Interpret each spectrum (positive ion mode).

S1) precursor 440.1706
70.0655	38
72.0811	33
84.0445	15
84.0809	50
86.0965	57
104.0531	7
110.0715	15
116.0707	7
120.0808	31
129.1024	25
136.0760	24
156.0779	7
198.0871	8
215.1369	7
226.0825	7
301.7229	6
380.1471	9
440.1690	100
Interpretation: Small ions: 136.0760 C8H10NO+, 129.1024 C6H13N2O+, 120.0808 C8H10N+, 116.0707 C5H10NO2+, 110.0715 C5H8N3+, 86.0965 C5H12N+, 84.0809 C5H10N+, 84.0445 C4H6NO+, 72.0811 C4H10N+, 70.0655 C4H8N+. Commonly read as 136.0760 (tyrosine immonium), 120.0808 (phenylalanine immonium), 110.0715 (histidine immonium), though other structures fit. Formula: undetermined. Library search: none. Eluted at 145 s.

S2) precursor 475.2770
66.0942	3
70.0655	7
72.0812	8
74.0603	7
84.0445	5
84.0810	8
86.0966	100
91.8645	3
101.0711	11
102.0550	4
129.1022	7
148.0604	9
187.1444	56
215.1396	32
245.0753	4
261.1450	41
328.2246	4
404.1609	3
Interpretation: C21H39N4O8+; most likely C21H38N4O8 as [M+H]+. No structure assigned. (p = 0.89). Eluted at 129 s.
Peak assignments: m/z 70.0655 C4H8N+ | m/z 72.0812 C4H10N+ | m/z 74.0603 C3H8NO+ | m/z 84.0445 C4H6NO+ | m/z 84.0810 C5H10N+ | m/z 86.0966 C5H12N+ | m/z 101.0711 C4H9N2O+ | m/z 129.1022 C6H13N2O+ | m/z 148.0604 C5H10NO4+ | m/z 187.1444 C9H19N2O2+ | m/z 215.1396 C10H19N2O3+ | m/z 261.1450 C11H21N2O5+

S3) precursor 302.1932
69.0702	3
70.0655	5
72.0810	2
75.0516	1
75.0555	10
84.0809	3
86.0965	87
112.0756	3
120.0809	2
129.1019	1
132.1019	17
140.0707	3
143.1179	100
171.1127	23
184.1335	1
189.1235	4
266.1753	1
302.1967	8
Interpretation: Small ions: 143.1179 C7H15N2O+, 132.1019 C6H14NO2+, 86.0965 C5H12N+, 75.0555 C2H7N2O+, 70.0655 C4H8N+. Commonly read as 86.0965 (leucine or isoleucine immonium), though other structures fit. Formula: undetermined. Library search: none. Eluted at 149 s.

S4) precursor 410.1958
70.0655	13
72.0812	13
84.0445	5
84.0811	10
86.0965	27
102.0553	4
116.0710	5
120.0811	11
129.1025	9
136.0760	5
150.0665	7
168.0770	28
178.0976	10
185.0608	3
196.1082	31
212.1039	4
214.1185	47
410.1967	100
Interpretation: Ion formula probably C16H32N3O7S+. This ion alone may not settle the call. (p = 0.59). Eluted at 157 s.
Peak assignments: m/z 70.0655 C4H8N+ | m/z 72.0812 C4H10N+ | m/z 84.0445 C4H6NO+ | m/z 84.0811 C5H10N+ | m/z 86.0965 C5H12N+ | m/z 102.0553 C4H8NO2+ | m/z 116.0710 C5H10NO2+ | m/z 120.0811 C8H10N+ | m/z 129.1025 C6H13N2O+ | m/z 136.0760 C8H10NO+ | m/z 150.0665 C7H8N3O+ | m/z 168.0770 C7H10N3O2+ | m/z 178.0976 C9H12N3O+ | m/z 196.1082 C9H14N3O2+ | m/z 212.1039 C9H14N3O3+ | m/z 214.1185 C9H16N3O3+ | m/z 410.1967 C16H32N3O7S+ precursor

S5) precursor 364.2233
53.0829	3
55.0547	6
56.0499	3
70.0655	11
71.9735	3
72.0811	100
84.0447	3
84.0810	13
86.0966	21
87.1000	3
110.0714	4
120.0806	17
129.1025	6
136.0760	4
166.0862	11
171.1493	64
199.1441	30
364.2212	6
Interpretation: Likely Val-Val-Phe, CC(C)C(N)C(=O)NC(C(=O)NC(Cc1ccccc1)C(=O)O)C(C)C or a close isomer (C19H29N3O4, [M+H]+). (p = 0.75). Eluted at 157 s.
Ranked candidates for C19H29N3O4 [M+H]+: Val-Val-Phe, CC(C)C(N)C(=O)NC(C(=O)NC(Cc1ccccc1)C(=O)O)C(C)C (75%) | something else (25%)
Peak assignments: m/z 55.0547 C4H7+ | m/z 70.0655 C4H8N+ | m/z 72.0811 C4H10N+ | m/z 84.0810 C5H10N+ | m/z 86.0966 C5H12N+ | m/z 120.0806 C8H10N+ | m/z 129.1025 C6H13N2O+ | m/z 136.0760 C8H10NO+ | m/z 166.0862 C9H12NO2+ | m/z 171.1493 C9H19N2O+ | m/z 199.1441 C10H19N2O2+ | m/z 364.2212 C19H30N3O4+ precursor

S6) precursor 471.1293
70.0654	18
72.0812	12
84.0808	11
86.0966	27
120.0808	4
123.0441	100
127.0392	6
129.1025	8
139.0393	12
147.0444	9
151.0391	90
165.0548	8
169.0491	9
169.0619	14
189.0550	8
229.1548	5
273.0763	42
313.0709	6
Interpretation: Small ions: 139.0393 C7H7O3+, 129.1025 C6H13N2O+, 127.0392 C6H7O3+, 123.0441 C7H7O2+, 86.0966 C5H12N+, 84.0808 C5H10N+, 72.0812 C4H10N+, 70.0654 C4H8N+. Commonly read as 86.0966 (leucine or isoleucine immonium), 70.0654 (proline immonium), though other structures fit. Tentative formulas, best first: C16H29N2O10P2+ (score 0.25, explains 100%); C25H19N4O6+ (score 0.19, explains 92%). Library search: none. Eluted at 155 s.

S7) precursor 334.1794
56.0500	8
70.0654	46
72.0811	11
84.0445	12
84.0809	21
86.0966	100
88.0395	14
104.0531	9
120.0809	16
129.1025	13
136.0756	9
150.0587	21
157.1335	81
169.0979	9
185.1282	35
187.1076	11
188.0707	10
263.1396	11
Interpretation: Small ions: 157.1335 C8H17N2O+, 136.0756 C8H10NO+, 129.1025 C6H13N2O+, 120.0809 C8H10N+, 88.0395 C3H6NO2+, 86.0966 C5H12N+, 84.0809 C5H10N+, 84.0445 C4H6NO+, 72.0811 C4H10N+, 70.0654 C4H8N+, 56.0500 C3H6N+. Commonly read as 120.0809 (phenylalanine immonium), 86.0966 (leucine or isoleucine immonium), 84.0809 (lysine or pipecolate immonium), though other structures fit. Tentative formulas, best first: C14H28N3O4S+ (score 0.48, explains 89%). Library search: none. Eluted at 127 s.

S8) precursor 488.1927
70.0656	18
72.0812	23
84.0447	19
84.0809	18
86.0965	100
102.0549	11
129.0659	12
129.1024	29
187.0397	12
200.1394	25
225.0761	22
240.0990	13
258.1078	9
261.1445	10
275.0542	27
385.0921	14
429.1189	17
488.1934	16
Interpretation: Precursor loses C3H9N to 429.1189. Small ions: 129.1024 C6H13N2O+, 129.0659 C5H9N2O2+, 102.0549 C4H8NO2+, 86.0965 C5H12N+, 84.0809 C5H10N+, 84.0447 C4H6NO+, 72.0812 C4H10N+, 70.0656 C4H8N+. Commonly read as 86.0965 (leucine or isoleucine immonium), 84.0809 (lysine or pipecolate immonium), 84.0447 (glutamate or glutamine fragment), though other structures fit. Tentative formulas, best first: C26H26N5O5+ (score 0.19, explains 100%). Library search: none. Eluted at 132 s.

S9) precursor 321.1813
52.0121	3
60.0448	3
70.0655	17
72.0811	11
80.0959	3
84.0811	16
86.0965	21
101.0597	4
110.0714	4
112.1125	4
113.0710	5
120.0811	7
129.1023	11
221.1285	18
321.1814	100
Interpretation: Small ions: 129.1023 C6H13N2O+, 120.0811 C8H10N+, 113.0710 C5H9N2O+, 112.1125 C7H14N+, 110.0714 C5H8N3+, 101.0597 C5H9O2+, 86.0965 C5H12N+, 84.0811 C5H10N+, 72.0811 C4H10N+, 70.0655 C4H8N+, 60.0448 C2H6NO+. Commonly read as 120.0811 (phenylalanine immonium), 110.0714 (histidine immonium), 86.0965 (leucine or isoleucine immonium), though other structures fit. Tentative formulas, best first: C17H25N2O4+ (score 0.43, explains 87%). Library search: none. Eluted at 134 s.

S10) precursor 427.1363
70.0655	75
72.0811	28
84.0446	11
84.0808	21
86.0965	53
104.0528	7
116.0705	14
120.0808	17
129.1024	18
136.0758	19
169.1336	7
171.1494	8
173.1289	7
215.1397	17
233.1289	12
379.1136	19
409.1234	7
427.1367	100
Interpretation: Small ions: 173.1289 C8H17N2O2+, 171.1494 C9H19N2O+, 169.1336 C9H17N2O+, 136.0758 C8H10NO+, 129.1024 C6H13N2O+, 120.0808 C8H10N+, 116.0705 C5H10NO2+, 86.0965 C5H12N+, 84.0808 C5H10N+, 84.0446 C4H6NO+, 72.0811 C4H10N+, 70.0655 C4H8N+. Commonly read as 136.0758 (tyrosine immonium), 120.0808 (phenylalanine immonium), 86.0965 (leucine or isoleucine immonium), though other structures fit. Tentative formulas, best first: C19H19N6O6+ (score 0.12, explains 90%). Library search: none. Eluted at 157 s.

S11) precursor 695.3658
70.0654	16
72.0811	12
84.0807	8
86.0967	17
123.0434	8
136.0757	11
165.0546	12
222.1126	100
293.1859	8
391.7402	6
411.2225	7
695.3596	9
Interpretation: [M+H]+ of C37H50N4O9; a weak lead is NCCCN(CCCCN(CCCNC(=O)CCc1ccc(O)c(O)c1)C(=O)CCc1ccc(O)c(O)c1)C(=O)CCc1ccc(O)c(O)c1 or something close to it. (p = 0.52). Eluted at 162 s.
Ranked candidates for C37H50N4O9 [M+H]+: NCCCN(CCCCN(CCCNC(=O)CCc1ccc(O)c(O)c1)C(=O)CCc1ccc(O)c(O)c1)C(=O)CCc1ccc(O)c(O)c1 (21%) | O=C(CCc1ccc(O)c(O)c1)NCCCNCCCCN(CCCNC(=O)CCc1ccc(O)c(O)c1)C(=O)CCc1ccc(O)c(O)c1 (in silico) (12%) | NCCCNCCCCNCCC(C(=O)CCc1ccc(O)c(O)c1)N(C(=O)CCc1ccc(O)c(O)c1)C(=O)CCc1ccc(O)c(O)c1 (4%) | something else (63%)
Peak assignments: m/z 70.0654 C4H8N+ | m/z 72.0811 C4H10N+ | m/z 84.0807 C5H10N+ | m/z 86.0967 C5H12N+ | m/z 123.0434 C7H7O2+ | m/z 136.0757 C8H10NO+ | m/z 165.0546 C9H9O3+ | m/z 222.1126 C12H16NO3+ | m/z 293.1859 C16H25N2O3+ | m/z 411.2225 C19H31N4O6+ | m/z 695.3596 C37H51N4O9+ precursor

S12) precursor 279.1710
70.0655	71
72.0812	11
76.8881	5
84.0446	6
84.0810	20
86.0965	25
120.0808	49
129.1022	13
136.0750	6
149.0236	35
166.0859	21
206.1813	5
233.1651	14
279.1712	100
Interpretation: C15H23N2O3+; most likely C15H22N2O3 as [M+H]+. No structure assigned. (p = 0.94). Eluted at 134 s.
Ranked candidates for C15H22N2O3 [M+H]+: H-Leu-Phe-OH, CC(C)CC(N)C(=O)NC(Cc1ccccc1)C(=O)O (21%) | H-Ile-Phe, CCC(C)C(N)C(=O)NC(Cc1ccccc1)C(=O)O (7%) | something else (72%)
Peak assignments: m/z 70.0655 C4H8N+ | m/z 72.0812 C4H10N+ | m/z 84.0446 C4H6NO+ | m/z 84.0810 C5H10N+ | m/z 86.0965 C5H12N+ | m/z 120.0808 C8H10N+ | m/z 129.1022 C6H13N2O+ | m/z 136.0750 C8H10NO+ | m/z 149.0236 C8H5O3+ | m/z 166.0859 C9H12NO2+ | m/z 233.1651 C14H21N2O+ | m/z 279.1712 C15H23N2O3+ precursor

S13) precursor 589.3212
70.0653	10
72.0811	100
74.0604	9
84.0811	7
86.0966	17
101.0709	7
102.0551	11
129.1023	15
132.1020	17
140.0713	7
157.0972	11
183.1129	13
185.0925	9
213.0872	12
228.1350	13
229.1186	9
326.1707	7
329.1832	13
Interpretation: Small ions: 157.0972 C7H13N2O2+, 132.1020 C6H14NO2+, 129.1023 C6H13N2O+, 102.0551 C4H8NO2+, 101.0709 C4H9N2O+, 86.0966 C5H12N+, 84.0811 C5H10N+, 74.0604 C3H8NO+, 72.0811 C4H10N+, 70.0653 C4H8N+. Commonly read as 86.0966 (leucine or isoleucine immonium), though other structures fit. Formula: undetermined. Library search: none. Eluted at 144 s.

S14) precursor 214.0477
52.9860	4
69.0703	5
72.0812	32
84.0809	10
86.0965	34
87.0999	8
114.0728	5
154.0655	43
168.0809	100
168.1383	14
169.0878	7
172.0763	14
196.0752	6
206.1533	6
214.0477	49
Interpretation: Small ions: 72.0812 C4H10N+. Formula: undetermined. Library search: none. Eluted at 131 s.

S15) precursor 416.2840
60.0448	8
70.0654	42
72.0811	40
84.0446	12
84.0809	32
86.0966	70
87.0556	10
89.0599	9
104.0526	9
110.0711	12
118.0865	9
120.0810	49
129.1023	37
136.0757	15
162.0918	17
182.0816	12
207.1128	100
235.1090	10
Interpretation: Ion formula probably C18H42NO9+. A better scan would help confirm this. (p = 0.73). Eluted at 143 s.
Peak assignments: m/z 89.0599 C4H9O2+ | m/z 162.0918 C10H12NO+ | m/z 182.0816 C9H12NO3+

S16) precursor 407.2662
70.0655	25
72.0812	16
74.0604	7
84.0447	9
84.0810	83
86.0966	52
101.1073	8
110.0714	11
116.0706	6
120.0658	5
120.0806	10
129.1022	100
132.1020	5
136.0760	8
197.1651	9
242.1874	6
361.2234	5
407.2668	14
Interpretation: C21H35N4O4+; most likely C21H34N4O4 as [M+H]+. No structure assigned. (p = 0.98). Eluted at 139 s.
Ranked candidates for C21H34N4O4 [M+H]+: Lys-Leu-Phe, CC(C)CC(NC(=O)C(N)CCCCN)C(=O)NC(Cc1ccccc1)C(=O)O (17%) | Lys-Ile-Phe, CCC(C)C(NC(=O)C(N)CCCCN)C(=O)NC(Cc1ccccc1)C(=O)O (12%) | Leu-Lys-Phe, CC(C)CC(N)C(=O)NC(CCCCN)C(=O)NC(Cc1ccccc1)C(=O)O (5%) | something else (66%)
Peak assignments: m/z 70.0655 C4H8N+ | m/z 72.0812 C4H10N+ | m/z 74.0604 C3H8NO+ | m/z 84.0447 C4H6NO+ | m/z 84.0810 C5H10N+ | m/z 86.0966 C5H12N+ | m/z 101.1073 C5H13N2+ | m/z 110.0714 C5H8N3+ | m/z 116.0706 C5H10NO2+ | m/z 120.0658 C4H10NO3+ | m/z 120.0806 C8H10N+ | m/z 129.1022 C6H13N2O+ | m/z 132.1020 C6H14NO2+ | m/z 136.0760 C8H10NO+ | m/z 197.1651 C11H21N2O+ | m/z 361.2234 C19H29N4O3+ | m/z 407.2668 C21H35N4O4+ precursor

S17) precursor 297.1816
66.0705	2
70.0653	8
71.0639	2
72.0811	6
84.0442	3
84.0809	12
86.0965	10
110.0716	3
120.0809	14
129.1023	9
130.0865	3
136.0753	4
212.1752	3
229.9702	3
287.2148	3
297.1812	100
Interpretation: Ion formula probably C15H25N2O4+. (p = 0.54). Eluted at 135 s.
Peak assignments: m/z 70.0653 C4H8N+ | m/z 72.0811 C4H10N+ | m/z 84.0442 C4H6NO+ | m/z 84.0809 C5H10N+ | m/z 86.0965 C5H12N+ | m/z 120.0809 C8H10N+ | m/z 129.1023 C6H13N2O+ | m/z 130.0865 C6H12NO2+ | m/z 136.0753 C8H10NO+ | m/z 297.1812 C15H25N2O4+ precursor

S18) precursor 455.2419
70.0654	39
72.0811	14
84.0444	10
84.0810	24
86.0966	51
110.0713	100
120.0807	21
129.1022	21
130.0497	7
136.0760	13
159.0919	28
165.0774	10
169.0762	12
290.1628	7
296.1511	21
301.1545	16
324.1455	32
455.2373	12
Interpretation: C23H31N6O4+; most likely C23H30N6O4 as [M+H]+. No structure assigned. (p = 0.96). Eluted at 148 s.
Ranked candidates for C23H30N6O4 [M+H]+: CCC(C)C(NC(=O)C(Cc1c[nH]c2ccccc12)NC(=O)C(N)Cc1cnc[nH]1)C(=O)O (11%) | CC(C)CC(NC(=O)C(Cc1c[nH]c2ccccc12)NC(=O)C(N)Cc1cnc[nH]1)C(=O)O (7%) | something else (82%)
Peak assignments: m/z 70.0654 C4H8N+ | m/z 72.0811 C4H10N+ | m/z 84.0444 C4H6NO+ | m/z 84.0810 C5H10N+ | m/z 86.0966 C5H12N+ | m/z 110.0713 C5H8N3+ | m/z 120.0807 C8H10N+ | m/z 129.1022 C6H13N2O+ | m/z 130.0497 C5H8NO3+ | m/z 136.0760 C8H10NO+ | m/z 159.0919 C10H11N2+ | m/z 165.0774 C7H9N4O+ | m/z 169.0762 C11H9N2+ | m/z 296.1511 C16H18N5O+ | m/z 301.1545 C17H21N2O3+ | m/z 324.1455 C17H18N5O2+ | m/z 455.2373 C23H31N6O4+ precursor

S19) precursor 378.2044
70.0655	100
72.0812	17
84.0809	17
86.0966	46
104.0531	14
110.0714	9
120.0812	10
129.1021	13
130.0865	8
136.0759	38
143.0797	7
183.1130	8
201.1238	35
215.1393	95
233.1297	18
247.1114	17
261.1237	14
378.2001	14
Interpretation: Small ions: 136.0759 C8H10NO+, 130.0865 C6H12NO2+, 129.1021 C6H13N2O+, 120.0812 C8H10N+, 110.0714 C5H8N3+, 86.0966 C5H12N+, 84.0809 C5H10N+, 72.0812 C4H10N+, 70.0655 C4H8N+. Commonly read as 136.0759 (tyrosine immonium), 86.0966 (leucine or isoleucine immonium), 84.0809 (lysine or pipecolate immonium), though other structures fit. Formula: undetermined. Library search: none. Eluted at 124 s.

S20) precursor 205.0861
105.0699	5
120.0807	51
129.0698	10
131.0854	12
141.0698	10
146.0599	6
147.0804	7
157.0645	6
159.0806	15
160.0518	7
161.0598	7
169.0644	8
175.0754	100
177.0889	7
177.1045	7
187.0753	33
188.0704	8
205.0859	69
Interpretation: Precursor loses H2O to 187.0753, CH2O to 175.0754, CH2O2 to 159.0806, C2H2O3 to 131.0854. Small ions: 141.0698 C11H9+, 131.0854 C10H11+, 129.0698 C10H9+, 105.0699 C8H9+. Formula: undetermined. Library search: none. Eluted at 164 s.

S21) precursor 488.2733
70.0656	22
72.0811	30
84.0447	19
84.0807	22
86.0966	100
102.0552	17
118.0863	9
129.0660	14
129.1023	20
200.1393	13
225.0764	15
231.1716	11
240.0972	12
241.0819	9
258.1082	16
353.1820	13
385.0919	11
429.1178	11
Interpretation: Ion formula probably C21H38N5O8+. (p = 0.66). Eluted at 132 s.
Peak assignments: m/z 70.0656 C4H8N+ | m/z 72.0811 C4H10N+ | m/z 84.0447 C4H6NO+ | m/z 84.0807 C5H10N+ | m/z 86.0966 C5H12N+ | m/z 102.0552 C4H8NO2+ | m/z 118.0863 C5H12NO2+ | m/z 129.0660 C5H9N2O2+ | m/z 129.1023 C6H13N2O+ | m/z 200.1393 C9H18N3O2+ | m/z 240.0972 C10H14N3O4+ | m/z 241.0819 C10H13N2O5+ | m/z 258.1082 C10H16N3O5+ | m/z 353.1820 C16H25N4O5+

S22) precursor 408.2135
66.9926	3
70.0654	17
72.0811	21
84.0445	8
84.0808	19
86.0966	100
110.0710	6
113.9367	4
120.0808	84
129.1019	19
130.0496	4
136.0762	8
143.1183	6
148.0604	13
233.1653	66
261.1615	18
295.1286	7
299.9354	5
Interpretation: C20H30N3O6+; most likely C20H29N3O6 as [M+H]+. No structure assigned. (p = 0.98). Eluted at 129 s.
Ranked candidates for C20H29N3O6 [M+H]+: Leu-Phe-Glu, CC(C)CC(N)C(=O)NC(Cc1ccccc1)C(=O)NC(CCC(=O)O)C(=O)O (28%) | Ile-Phe-Glu, CCC(C)C(N)C(=O)NC(Cc1ccccc1)C(=O)NC(CCC(=O)O)C(=O)O (17%) | something else (55%)
Peak assignments: m/z 70.0654 C4H8N+ | m/z 72.0811 C4H10N+ | m/z 84.0445 C4H6NO+ | m/z 84.0808 C5H10N+ | m/z 86.0966 C5H12N+ | m/z 110.0710 C5H8N3+ | m/z 120.0808 C8H10N+ | m/z 129.1019 C6H13N2O+ | m/z 136.0762 C8H10NO+ | m/z 143.1183 C7H15N2O+ | m/z 148.0604 C5H10NO4+ | m/z 233.1653 C14H21N2O+ | m/z 295.1286 C14H19N2O5+

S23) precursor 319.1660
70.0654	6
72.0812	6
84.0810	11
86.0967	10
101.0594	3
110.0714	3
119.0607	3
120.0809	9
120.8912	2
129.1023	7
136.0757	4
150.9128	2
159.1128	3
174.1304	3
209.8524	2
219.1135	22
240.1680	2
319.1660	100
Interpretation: Ion formula probably C17H23N2O4+. (p = 0.68). Eluted at 127 s.
Peak assignments: m/z 70.0654 C4H8N+ | m/z 72.0812 C4H10N+ | m/z 84.0810 C5H10N+ | m/z 86.0967 C5H12N+ | m/z 101.0594 C5H9O2+ | m/z 119.0607 C7H7N2+ | m/z 120.0809 C8H10N+ | m/z 129.1023 C6H13N2O+ | m/z 136.0757 C8H10NO+ | m/z 159.1128 C7H15N2O2+ | m/z 219.1135 C12H15N2O2+ | m/z 319.1660 C17H23N2O4+ precursor

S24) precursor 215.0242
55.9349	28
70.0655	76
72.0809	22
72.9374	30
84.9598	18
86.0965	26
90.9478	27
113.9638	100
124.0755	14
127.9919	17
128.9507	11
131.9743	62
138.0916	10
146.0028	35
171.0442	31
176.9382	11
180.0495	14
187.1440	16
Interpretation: Probably not a sample metabolite as such: iron adduct ion, FeC7H13NO3+. (p = 0.92). Eluted at 140 s.

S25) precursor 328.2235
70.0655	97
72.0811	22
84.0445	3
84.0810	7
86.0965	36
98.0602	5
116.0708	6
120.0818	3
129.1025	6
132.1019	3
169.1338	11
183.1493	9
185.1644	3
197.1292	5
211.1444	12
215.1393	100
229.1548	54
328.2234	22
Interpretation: [M+H]+ of C16H29N3O4; a weak lead is CCC(C)C(NC(=O)C1CCCN1C(=O)C(N)C(C)C)C(=O)O or something close to it. (p = 0.52). Eluted at 128 s.
Ranked candidates for C16H29N3O4 [M+H]+: Ile-Pro-Val, CCC(C)C(N)C(=O)N1CCCC1C(=O)NC(C(=O)O)C(C)C (28%) | Leu-Pro-Val, CC(C)CC(N)C(=O)N1CCCC1C(=O)NC(C(=O)O)C(C)C (10%) | CCC(C)C(NC(=O)C1CCCN1C(=O)C(N)C(C)C)C(=O)O (3%) | something else (59%)
Peak assignments: m/z 70.0655 C4H8N+ | m/z 72.0811 C4H10N+ | m/z 84.0810 C5H10N+ | m/z 86.0965 C5H12N+ | m/z 98.0602 C5H8NO+ | m/z 116.0708 C5H10NO2+ | m/z 129.1025 C6H13N2O+ | m/z 169.1338 C9H17N2O+ | m/z 183.1493 C10H19N2O+ | m/z 197.1292 C10H17N2O2+ | m/z 211.1444 C11H19N2O2+ | m/z 215.1393 C10H19N2O3+ | m/z 229.1548 C11H21N2O3+ | m/z 328.2234 C16H30N3O4+ precursor

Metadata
Sample origin: Homo sapiens
Acquired on: Q Exactive
Study design: Pilot metabolomics of people with rheumatoid arthritis on a diet intervention. Feces, blood plasma and blood serum were sampled before (day -14), at start (day 0) and after (day +14) the diet.
Clinical group: rheumatoid arthritis
Time: day 0 of diet
Material: feces
Treatment: Rox diet
Project: Pilot Data - Human Rheumatoid arthritis
Accession: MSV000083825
